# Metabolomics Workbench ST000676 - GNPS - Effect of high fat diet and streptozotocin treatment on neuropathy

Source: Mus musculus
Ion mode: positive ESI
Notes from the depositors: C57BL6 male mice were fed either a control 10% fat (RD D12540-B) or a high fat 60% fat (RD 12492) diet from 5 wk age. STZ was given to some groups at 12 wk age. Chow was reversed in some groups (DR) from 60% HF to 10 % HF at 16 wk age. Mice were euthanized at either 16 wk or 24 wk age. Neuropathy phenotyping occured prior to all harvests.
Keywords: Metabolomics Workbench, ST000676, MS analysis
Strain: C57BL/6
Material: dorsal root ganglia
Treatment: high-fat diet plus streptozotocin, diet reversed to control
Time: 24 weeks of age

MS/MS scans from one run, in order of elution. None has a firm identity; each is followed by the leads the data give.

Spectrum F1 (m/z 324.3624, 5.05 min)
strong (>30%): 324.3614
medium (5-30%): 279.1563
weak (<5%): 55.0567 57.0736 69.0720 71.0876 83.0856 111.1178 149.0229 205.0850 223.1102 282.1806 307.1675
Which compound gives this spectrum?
Tentative composition C22H46N+. This spectrum alone may not be enough to confirm it.

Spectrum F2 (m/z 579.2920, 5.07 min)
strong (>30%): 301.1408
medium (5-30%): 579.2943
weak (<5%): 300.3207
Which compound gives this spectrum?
Tentative composition C32H44NaO8+.

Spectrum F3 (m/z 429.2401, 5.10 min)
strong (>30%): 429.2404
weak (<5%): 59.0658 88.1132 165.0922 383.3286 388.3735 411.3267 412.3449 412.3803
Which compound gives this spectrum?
Tentative composition C24H38KO4+. This ion alone may not settle the call.

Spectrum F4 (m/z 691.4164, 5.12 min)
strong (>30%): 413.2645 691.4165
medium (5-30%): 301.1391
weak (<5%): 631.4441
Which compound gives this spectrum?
Composition C40H60NaO8+; not identified further. A better scan would help confirm this.

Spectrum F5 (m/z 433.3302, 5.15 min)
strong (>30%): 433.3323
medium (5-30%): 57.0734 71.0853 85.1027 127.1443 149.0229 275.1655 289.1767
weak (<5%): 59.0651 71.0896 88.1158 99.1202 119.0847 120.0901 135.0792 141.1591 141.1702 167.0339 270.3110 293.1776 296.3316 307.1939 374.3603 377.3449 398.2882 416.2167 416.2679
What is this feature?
Composition C27H45O4+; not identified further. A better scan would help confirm this.

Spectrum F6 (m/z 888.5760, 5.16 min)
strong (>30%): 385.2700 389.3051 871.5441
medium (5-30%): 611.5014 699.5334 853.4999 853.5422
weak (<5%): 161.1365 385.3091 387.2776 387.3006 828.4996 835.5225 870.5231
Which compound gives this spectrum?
Tentative composition C50H83NO10P+.

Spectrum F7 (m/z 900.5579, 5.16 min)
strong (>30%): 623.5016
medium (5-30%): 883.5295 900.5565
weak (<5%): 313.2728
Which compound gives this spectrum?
C47H83NO13P+; most likely C47H79O13P as [M+NH4]+. No structure assigned. Likely class: Glycerophospholipids.

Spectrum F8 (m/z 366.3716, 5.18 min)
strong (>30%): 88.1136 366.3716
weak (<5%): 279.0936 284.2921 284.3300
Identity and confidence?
Tentative composition C24H48NO+. A better scan would help confirm this. Some main peaks are unassigned, so the spectrum may be mixed.

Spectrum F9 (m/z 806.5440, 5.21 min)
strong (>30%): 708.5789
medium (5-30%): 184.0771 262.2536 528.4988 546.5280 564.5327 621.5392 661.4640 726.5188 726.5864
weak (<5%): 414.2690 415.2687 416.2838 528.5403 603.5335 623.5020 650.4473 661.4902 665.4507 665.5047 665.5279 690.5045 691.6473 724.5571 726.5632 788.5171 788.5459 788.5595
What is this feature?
Peaks explained: 726.5864 C42H80NO8+, 708.5789 C42H78NO7+, 546.5280 C36H68NO2+, 184.0771 C12H10NO+. Tentatively the lipid SHexCer 36:2;O2 (C42H79NO11S, [M+H]+).

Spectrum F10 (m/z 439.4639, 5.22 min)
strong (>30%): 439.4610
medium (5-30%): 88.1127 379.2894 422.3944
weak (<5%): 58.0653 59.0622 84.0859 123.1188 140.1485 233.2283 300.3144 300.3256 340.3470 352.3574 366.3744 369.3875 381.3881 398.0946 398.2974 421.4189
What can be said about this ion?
Tentative composition C28H59N2O+. A better scan would help confirm this.

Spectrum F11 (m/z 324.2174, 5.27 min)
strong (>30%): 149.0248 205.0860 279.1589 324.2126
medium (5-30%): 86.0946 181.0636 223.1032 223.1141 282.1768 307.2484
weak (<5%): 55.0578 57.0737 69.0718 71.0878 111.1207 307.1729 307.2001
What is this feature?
Tentative composition C18H30NO4+. A better scan would help confirm this.

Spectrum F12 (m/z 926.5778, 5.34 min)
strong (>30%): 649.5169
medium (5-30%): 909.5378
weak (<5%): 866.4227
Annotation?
C49H85NO13P+; most likely C49H81O13P as [M+NH4]+. No structure assigned. A better scan would help confirm this.

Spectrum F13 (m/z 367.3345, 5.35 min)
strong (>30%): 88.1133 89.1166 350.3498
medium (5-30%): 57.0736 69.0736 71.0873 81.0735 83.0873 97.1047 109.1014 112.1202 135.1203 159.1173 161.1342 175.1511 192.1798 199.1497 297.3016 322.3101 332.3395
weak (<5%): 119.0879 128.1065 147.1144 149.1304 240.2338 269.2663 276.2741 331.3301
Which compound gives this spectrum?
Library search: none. Formula: undetermined. Fragments with one fitting formula: 159.1173 C12H15+, 109.1014 C8H13+.

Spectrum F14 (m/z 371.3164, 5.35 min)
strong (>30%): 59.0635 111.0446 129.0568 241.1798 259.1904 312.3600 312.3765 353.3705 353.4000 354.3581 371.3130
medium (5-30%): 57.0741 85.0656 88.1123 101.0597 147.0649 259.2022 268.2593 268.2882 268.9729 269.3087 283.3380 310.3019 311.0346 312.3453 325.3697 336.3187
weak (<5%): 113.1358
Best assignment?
Composition C22H43O4+; not identified further. A better scan would help confirm this.

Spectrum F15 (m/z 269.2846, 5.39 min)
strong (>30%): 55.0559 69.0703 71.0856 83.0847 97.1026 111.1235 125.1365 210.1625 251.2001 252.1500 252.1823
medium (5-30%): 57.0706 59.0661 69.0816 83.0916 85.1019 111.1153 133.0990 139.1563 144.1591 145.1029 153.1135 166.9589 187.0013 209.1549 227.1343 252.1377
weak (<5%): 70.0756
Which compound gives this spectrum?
Tentative composition C18H37O+. A better scan would help confirm this.
